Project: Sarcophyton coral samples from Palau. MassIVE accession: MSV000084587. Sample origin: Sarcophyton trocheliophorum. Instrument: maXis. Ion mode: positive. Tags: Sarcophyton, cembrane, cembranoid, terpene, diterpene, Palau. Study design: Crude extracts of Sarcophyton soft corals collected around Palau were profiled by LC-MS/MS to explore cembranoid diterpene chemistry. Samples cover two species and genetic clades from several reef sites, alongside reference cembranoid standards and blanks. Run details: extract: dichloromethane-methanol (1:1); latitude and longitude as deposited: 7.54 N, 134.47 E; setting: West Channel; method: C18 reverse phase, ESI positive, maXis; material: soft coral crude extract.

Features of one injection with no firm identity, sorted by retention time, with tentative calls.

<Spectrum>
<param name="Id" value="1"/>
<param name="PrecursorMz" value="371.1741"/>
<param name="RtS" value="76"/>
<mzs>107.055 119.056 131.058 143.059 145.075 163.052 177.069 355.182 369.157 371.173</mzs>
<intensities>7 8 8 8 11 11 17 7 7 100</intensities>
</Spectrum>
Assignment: Unassigned.

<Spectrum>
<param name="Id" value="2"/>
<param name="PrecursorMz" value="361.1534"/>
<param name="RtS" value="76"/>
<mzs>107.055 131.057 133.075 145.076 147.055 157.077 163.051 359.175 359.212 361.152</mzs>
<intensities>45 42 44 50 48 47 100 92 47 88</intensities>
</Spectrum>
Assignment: The ion is C20H22N2NaO3+. This ion alone may not settle the call.

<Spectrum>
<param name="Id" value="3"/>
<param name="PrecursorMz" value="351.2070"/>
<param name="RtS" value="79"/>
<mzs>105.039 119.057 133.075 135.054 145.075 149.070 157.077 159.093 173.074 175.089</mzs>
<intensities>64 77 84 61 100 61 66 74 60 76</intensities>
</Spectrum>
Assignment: Unknown.

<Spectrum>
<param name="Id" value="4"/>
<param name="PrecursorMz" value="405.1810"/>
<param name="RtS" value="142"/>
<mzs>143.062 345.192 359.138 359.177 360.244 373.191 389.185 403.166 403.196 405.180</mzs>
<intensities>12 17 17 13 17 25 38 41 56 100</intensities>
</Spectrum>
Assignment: Mass differences fit C2H6O to 359.138.

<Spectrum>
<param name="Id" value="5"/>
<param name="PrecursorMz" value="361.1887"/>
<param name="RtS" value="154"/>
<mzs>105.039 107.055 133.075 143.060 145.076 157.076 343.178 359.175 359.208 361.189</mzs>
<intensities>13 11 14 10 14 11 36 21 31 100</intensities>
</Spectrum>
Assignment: Best ion formula, uncertain: C21H26N2NaO2+.

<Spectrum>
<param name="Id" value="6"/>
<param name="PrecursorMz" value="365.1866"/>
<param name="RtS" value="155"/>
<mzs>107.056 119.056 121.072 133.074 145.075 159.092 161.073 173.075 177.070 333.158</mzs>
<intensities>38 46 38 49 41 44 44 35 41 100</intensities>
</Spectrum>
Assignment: No annotation.

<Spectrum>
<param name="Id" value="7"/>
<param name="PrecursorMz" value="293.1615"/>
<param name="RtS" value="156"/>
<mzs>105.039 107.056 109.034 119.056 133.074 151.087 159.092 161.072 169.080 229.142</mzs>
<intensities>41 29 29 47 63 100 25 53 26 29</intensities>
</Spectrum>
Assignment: Fragments with one fitting formula: 151.087 C8H11N2O+.

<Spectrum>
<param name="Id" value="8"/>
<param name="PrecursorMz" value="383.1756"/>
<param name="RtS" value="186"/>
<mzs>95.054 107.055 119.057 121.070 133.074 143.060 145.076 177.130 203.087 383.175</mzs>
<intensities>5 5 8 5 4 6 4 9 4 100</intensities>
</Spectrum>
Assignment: Best ion formula, uncertain: C17H27N4O4S+.

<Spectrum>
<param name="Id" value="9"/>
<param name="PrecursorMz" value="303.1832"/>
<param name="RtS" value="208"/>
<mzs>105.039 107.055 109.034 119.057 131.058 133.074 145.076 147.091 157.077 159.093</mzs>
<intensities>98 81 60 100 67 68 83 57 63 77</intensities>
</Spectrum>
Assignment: Unassigned.

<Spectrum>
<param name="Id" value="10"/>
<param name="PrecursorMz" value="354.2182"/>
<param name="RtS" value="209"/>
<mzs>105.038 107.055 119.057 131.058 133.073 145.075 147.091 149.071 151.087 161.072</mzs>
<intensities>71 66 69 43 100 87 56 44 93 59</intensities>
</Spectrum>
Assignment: Fragments with one fitting formula: 151.087 C8H11N2O+.

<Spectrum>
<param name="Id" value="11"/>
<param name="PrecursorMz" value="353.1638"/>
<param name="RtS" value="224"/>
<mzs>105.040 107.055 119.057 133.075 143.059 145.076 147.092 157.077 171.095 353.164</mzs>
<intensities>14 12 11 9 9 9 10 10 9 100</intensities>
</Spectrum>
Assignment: No confident match or formula.

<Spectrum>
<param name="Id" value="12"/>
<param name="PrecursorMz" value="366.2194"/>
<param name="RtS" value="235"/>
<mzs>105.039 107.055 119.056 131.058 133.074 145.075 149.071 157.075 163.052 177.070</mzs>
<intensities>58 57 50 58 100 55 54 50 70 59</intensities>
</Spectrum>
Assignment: No annotation.

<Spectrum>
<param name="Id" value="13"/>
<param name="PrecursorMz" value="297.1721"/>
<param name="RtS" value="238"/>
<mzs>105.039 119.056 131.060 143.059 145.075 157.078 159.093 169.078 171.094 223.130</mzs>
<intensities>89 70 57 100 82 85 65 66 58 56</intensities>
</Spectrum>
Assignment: Unknown.

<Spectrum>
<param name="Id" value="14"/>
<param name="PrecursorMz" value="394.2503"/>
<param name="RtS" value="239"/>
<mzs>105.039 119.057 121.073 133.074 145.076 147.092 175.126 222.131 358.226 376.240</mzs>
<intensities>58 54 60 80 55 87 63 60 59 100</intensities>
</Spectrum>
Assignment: Mass differences fit H2O to 376.240.

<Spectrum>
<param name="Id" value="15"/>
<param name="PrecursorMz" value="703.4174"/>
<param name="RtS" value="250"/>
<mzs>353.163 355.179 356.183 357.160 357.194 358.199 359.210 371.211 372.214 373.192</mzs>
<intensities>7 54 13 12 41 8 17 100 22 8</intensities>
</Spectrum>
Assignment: Tentative formulas, best first: C38H59N2O10+ (score 0.12, explains 94%).

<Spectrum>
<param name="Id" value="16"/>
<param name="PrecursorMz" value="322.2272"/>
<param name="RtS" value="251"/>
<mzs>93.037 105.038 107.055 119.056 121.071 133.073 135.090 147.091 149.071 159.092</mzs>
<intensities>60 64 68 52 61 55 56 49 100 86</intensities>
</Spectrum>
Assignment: Not annotated.

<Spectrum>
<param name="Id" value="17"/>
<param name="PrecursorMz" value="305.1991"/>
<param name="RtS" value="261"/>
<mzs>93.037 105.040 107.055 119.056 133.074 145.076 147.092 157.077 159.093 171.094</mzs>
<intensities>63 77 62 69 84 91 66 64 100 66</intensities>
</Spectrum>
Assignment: No annotation.

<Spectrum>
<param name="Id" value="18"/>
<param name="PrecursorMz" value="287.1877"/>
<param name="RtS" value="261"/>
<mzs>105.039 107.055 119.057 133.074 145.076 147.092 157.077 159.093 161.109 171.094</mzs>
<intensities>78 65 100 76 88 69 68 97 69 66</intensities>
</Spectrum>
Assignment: Unknown.

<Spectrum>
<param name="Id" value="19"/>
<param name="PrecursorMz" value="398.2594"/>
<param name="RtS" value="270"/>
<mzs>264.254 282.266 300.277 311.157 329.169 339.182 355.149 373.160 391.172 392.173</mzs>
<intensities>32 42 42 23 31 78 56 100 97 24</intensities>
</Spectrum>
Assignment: Not annotated.

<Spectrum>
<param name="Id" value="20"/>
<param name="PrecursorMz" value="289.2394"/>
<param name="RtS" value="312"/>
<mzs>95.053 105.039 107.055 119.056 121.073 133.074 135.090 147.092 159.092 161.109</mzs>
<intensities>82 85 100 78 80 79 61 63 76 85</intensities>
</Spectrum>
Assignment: Unknown.

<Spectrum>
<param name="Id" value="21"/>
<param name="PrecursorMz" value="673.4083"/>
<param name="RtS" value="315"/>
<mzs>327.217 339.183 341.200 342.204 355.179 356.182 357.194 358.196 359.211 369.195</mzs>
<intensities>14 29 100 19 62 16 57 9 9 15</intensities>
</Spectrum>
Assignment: Best ion formula, uncertain: C40H58NaO7+. This ion alone may not settle the call. Some main peaks are unassigned, so the spectrum may be mixed.

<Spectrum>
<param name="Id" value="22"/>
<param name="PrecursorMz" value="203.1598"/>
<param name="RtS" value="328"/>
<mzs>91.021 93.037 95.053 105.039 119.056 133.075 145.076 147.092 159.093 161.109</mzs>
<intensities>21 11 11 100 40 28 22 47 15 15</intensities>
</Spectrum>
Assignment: Not annotated.

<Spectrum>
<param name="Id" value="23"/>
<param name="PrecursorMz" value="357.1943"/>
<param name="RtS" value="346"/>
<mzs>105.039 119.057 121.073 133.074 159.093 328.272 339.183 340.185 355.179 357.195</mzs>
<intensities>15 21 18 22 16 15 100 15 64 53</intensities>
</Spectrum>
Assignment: Mass differences fit H2O to 339.183. Tentative formulas, best first: C17H30N2O4P+ (score 0.73, explains 51%). If right, neutral C17H29N2O4P, [M+H]+.

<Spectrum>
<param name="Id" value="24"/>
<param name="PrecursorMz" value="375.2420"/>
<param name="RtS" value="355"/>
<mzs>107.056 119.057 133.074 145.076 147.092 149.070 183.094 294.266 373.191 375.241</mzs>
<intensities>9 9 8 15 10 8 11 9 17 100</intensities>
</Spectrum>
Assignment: No confident match or formula.

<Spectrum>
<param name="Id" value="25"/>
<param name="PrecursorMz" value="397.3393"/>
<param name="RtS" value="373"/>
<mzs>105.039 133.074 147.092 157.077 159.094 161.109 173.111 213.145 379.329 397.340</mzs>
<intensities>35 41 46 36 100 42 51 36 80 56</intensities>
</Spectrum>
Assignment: Mass differences fit H2O to 379.329.

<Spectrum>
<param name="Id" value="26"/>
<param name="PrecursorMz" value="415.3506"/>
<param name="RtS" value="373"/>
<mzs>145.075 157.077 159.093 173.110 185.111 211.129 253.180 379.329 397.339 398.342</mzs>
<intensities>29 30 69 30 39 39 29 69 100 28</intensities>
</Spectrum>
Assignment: Mass differences fit H2O to 397.339, 2 H2O to 379.329.

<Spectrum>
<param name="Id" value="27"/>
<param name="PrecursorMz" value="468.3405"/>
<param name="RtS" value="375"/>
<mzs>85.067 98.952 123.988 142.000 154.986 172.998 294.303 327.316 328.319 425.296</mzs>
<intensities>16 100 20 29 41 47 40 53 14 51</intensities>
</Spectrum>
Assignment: No confident match or formula.

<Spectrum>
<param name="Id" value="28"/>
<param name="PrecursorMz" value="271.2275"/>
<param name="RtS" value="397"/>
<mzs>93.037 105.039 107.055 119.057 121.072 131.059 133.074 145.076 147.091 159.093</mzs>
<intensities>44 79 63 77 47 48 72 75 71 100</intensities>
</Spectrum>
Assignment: Unassigned.

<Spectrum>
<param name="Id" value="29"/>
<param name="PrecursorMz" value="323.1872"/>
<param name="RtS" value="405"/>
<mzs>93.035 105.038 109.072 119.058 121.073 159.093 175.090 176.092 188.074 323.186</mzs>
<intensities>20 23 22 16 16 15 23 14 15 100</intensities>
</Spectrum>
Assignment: Not annotated.

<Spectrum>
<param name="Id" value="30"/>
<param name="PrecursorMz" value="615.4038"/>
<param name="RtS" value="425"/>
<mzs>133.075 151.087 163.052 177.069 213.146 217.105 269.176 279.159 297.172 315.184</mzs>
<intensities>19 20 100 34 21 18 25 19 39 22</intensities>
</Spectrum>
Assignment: Fragments with one fitting formula: 151.087 C8H11N2O+.

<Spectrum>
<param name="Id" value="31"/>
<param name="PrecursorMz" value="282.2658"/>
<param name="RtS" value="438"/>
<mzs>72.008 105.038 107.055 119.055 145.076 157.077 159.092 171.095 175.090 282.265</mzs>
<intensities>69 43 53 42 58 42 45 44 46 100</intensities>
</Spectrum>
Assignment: Fragments with one fitting formula: 72.008 C2H2NO2+.

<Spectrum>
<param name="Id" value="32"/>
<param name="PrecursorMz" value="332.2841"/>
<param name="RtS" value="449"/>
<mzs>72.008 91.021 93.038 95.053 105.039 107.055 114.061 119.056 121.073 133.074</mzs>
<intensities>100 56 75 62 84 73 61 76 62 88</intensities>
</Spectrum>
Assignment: Fragments with one fitting formula: 72.008 C2H2NO2+.

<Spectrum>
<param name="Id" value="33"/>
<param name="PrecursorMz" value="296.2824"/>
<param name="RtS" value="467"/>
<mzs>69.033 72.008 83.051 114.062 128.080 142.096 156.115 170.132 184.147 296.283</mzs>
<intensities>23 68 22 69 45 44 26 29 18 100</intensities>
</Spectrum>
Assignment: Fragments with one fitting formula: 72.008 C2H2NO2+, 69.033 C4H5O+.

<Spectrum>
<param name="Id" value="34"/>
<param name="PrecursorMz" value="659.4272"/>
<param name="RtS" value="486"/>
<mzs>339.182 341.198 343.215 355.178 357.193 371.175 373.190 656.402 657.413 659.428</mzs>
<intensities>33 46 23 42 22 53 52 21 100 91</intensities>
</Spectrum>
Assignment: Best ion formula, uncertain: C40H60NaO6+. A better scan would help confirm this.
